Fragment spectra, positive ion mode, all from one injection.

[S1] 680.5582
115.087: 100 C5H11N2O+
116.071: 41 C5H10NO2+
127.086: 5 C6H11N2O+
133.097: 21 C5H13N2O2+
172.108: 9 C7H14N3O2+
280.264: 7 C18H34NO+
308.258: 5 C19H34NO2+
355.296: 5 C20H39N2O3+
440.352: 11
680.556: 52 C39H74N3O6+ (precursor)
Call: Tentative composition C39H74N3O6+. Estimated probability 0.58. RT = 9.3 min

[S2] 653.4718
201.127: 7 C14H17O+
219.138: 7 C14H19O2+
228.138: 16 C15H18NO+
246.149: 31 C15H20NO2+
247.131: 12
256.133: 12 C16H18NO2+
274.144: 17 C16H20NO3+
292.154: 100 C16H22NO4+
310.165: 33 C16H24NO5+
352.176: 7 C18H26NO6+
Call: Tentative composition C36H65N2O8+. Estimated probability 0.70. RT = 9.2 min

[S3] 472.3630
79.054: 3
97.028: 14 C5H5O2+
97.065: 6 C6H9O+
125.060: 10 C7H9O2+
153.054: 6 C8H9O3+
171.065: 100 C8H11O4+
360.213: 2
Call: Likely formula C26H46O6 ([M+NH4]+, ion C26H50NO6+). Estimated probability 0.88. RT = 9.1 min

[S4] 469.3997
109.101: 8 C8H13+
136.112: 32 C9H14N+
150.091: 16 C9H12NO+
155.107: 17 C9H15O2+
164.107: 22 C10H14NO+
168.102: 9 C9H14NO2+
182.117: 34 C10H16NO2+
200.128: 11 C10H18NO3+
210.112: 88 C11H16NO3+
228.123: 100 C11H18NO4+
Call: Tentative composition C27H53N2O4+. Another ion of the same compound would help confirm this. Estimated probability 0.72. RT = 9.1 min

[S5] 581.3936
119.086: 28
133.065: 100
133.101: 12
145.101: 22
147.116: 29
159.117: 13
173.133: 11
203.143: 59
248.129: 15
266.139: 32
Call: Fragments with one fitting formula: 173.133 C13H17+, 159.117 C12H15+, 147.116 C11H15+, 145.101 C11H13+, 133.101 C10H13+, 119.086 C9H11+. Tentative formulas, best first: C35H53N2O5+ 0.09. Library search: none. RT = 9.2 min

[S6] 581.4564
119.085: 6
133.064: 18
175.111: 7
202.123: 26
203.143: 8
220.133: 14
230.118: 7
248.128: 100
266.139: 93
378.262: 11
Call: Tentative formulas, best first: C30H65N2O6S+ 0.66. The first would be C30H61NO6S as [M+NH4]+. Assuming C30H65N2O6S+: assigned ions: 220.133 C13H18NO2+, 203.143 C14H19O+, 202.123 C13H16NO+, 175.111 C12H15O+, 133.064 C9H9O+, 119.085 C9H11+. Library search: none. RT = 9.3 min

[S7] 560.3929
388.243: 10
448.267: 17 C23H39NNaO6+
453.879: 5
500.371: 10 C29H51NNaO4+
560.391: 100 C31H55NNaO6+ (precursor)
Call: Tentative composition C31H55NNaO6+. Estimated probability 0.68. RT = 9.1 min

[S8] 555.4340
162.128: 8 C11H16N+
163.111: 9 C11H15O+
190.123: 24 C12H16NO+
208.133: 21 C12H18NO2+
236.128: 100 C13H18NO3+
254.138: 91 C13H20NO4+
264.123: 9 C14H18NO4+
279.156: 8 C11H23N2O6+
366.264: 9 C21H36NO4+
391.282: 50 C19H39N2O6+
Call: Tentative composition C31H59N2O6+. Another ion of the same compound would help confirm this. Estimated probability 0.54. RT = 9.1 min

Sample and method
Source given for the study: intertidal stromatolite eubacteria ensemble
Mass spectrometer: Q Exactive
Preparation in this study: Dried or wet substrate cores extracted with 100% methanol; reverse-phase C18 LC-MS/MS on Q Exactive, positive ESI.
Extract: methanol (100%)
Method: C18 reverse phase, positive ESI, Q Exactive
Time: day 2
Core depth: bottom
Material: stromatolite substrate core
Setting: Lower of pool
Study: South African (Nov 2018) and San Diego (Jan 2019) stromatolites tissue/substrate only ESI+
